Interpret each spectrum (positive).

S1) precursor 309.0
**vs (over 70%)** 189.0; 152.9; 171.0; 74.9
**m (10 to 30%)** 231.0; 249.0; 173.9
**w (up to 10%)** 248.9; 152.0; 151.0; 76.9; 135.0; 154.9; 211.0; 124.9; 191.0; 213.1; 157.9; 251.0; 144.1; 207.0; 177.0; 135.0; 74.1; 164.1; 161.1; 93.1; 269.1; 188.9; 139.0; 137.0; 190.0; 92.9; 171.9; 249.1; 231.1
Likely inorganic or metal-containing ion. Estimated probability 0.80. Retention time: 2.5 min.

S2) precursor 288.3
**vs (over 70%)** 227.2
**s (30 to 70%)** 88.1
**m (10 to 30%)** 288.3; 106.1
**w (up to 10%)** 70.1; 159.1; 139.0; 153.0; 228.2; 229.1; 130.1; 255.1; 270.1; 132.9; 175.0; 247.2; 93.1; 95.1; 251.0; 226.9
Likely Lauryl diethanolamide, CCCCCCCCCCCC(=O)N(CCO)CCO or a close isomer (C16H33NO3, [M+H]+). This scan alone may not settle the call. Estimated probability 0.88. Retention time: 3.3 min.
Possible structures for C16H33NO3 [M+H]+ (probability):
0.13 Lauryl diethanolamide, CCCCCCCCCCCC(=O)N(CCO)CCO
0.87 other

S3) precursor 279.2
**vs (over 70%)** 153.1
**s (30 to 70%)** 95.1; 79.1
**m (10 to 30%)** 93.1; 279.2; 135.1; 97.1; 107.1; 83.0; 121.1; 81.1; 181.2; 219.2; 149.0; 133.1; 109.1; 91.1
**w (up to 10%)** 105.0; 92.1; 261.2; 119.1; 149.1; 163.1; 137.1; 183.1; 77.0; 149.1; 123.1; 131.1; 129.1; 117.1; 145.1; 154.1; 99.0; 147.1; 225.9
Ion formula probably C18H31O2+. This ion alone may not settle the call. Estimated probability 0.85. Retention time: 4.2 min.

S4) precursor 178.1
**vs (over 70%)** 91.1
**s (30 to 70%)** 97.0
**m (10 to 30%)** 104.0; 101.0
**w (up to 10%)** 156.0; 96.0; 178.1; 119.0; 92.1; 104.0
Ion formula probably C11H16NO+. This scan alone may not settle the call. Estimated probability 0.71. Retention time: 4.4 min.

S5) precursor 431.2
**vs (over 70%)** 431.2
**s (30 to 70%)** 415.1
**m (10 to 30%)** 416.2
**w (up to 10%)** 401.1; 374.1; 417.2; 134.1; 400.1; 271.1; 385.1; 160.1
Tentatively CC(C)(C)c1ccc2oc(-c3ccc(-c4nc5cc(C(C)(C)C)ccc5o4)s3)nc2c1 (C26H26N2O2S, [M+H]+). Estimated probability 0.57. Retention time: 5.3 min.
Possible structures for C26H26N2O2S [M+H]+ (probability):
0.57 CC(C)(C)c1ccc2oc(-c3ccc(-c4nc5cc(C(C)(C)C)ccc5o4)s3)nc2c1
0.05 CC1(C)CCN2CCC(C)(C)c3c2c1cc1cc(-c2nc4ccccc4s2)c(=O)oc31
0.38 other

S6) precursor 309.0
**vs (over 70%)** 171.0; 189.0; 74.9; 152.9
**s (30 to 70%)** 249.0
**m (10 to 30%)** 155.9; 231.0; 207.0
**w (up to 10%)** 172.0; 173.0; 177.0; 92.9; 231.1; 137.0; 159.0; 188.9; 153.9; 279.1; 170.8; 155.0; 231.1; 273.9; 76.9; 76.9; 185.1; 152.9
Likely inorganic or metal-containing ion. Estimated probability 0.80. Retention time: 3.6 min.

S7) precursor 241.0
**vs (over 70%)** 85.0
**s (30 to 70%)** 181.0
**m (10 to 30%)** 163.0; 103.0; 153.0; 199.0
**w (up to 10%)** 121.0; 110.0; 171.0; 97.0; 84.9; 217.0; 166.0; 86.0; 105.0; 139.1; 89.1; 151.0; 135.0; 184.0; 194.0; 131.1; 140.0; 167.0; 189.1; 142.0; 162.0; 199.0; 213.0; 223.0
Likely inorganic or metal-containing ion. This scan alone may not settle the call. Estimated probability 0.74. Retention time: 2.3 min.

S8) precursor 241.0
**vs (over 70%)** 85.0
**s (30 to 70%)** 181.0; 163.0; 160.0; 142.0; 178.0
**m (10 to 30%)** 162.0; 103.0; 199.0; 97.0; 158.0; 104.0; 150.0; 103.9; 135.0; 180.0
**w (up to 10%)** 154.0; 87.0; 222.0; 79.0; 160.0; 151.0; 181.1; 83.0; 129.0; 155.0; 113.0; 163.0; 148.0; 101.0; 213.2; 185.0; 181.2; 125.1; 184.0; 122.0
Likely inorganic or metal-containing ion. This scan alone may not settle the call. Estimated probability 0.76. Retention time: 3.5 min.

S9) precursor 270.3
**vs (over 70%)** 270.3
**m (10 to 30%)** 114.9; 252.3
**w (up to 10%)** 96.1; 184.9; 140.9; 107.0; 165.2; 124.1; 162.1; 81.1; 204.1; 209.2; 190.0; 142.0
Ion formula probably C17H36NO+. This scan alone may not settle the call. Retention time: 5.1 min.

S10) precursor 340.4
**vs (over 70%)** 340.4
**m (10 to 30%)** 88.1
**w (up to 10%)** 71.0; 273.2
Ion formula probably C22H46NO+. This scan alone may not settle the call. Estimated probability 0.71. Retention time: 5.4 min.

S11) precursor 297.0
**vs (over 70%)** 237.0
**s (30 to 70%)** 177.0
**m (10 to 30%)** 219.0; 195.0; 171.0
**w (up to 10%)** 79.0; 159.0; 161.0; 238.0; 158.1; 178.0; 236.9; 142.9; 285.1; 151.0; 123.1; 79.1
Likely inorganic or metal-containing ion. This scan alone may not settle the call. Estimated probability 0.62. Retention time: 2.5 min.

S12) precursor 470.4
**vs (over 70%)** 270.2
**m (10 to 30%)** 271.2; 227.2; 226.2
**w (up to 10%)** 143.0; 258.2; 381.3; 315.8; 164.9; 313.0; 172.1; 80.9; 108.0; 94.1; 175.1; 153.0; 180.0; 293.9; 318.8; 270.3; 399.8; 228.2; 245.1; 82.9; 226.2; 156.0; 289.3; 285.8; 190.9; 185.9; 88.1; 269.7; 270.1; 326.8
Ion formula probably C28H56NO4+. Estimated probability 0.83. Retention time: 5.4 min.

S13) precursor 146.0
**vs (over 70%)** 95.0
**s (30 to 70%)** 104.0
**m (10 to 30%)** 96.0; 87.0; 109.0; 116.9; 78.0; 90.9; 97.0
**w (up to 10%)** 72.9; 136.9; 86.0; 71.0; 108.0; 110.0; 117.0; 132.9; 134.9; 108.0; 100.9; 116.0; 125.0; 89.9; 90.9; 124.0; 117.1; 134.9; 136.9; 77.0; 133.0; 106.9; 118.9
Likely inorganic or metal-containing ion. This scan alone may not settle the call. Estimated probability 0.74. Retention time: 2.6 min.

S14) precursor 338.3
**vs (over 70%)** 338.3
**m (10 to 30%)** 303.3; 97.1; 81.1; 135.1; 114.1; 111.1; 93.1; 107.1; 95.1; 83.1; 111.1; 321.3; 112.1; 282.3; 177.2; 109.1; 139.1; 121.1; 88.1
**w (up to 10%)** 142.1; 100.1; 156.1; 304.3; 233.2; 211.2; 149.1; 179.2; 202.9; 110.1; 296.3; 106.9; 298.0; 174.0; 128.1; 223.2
Tentatively the lipid FA 22:1 amide (C22H43NO, [M+H]+). Estimated probability 0.58. Retention time: 5.3 min.

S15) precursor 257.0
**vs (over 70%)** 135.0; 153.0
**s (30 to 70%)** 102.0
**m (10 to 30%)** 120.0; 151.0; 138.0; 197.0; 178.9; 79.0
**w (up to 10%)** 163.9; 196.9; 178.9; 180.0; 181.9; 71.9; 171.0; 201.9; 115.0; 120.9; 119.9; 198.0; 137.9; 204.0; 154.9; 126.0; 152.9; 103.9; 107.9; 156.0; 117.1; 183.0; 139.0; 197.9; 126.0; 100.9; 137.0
Likely inorganic or metal-containing ion. Estimated probability 0.80. Retention time: 2.6 min.

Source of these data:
Acquired on: Maxis II HD Bruker q-TOF
Preparation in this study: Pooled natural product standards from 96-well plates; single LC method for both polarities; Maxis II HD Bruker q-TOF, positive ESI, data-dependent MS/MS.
Run type: standard
Study: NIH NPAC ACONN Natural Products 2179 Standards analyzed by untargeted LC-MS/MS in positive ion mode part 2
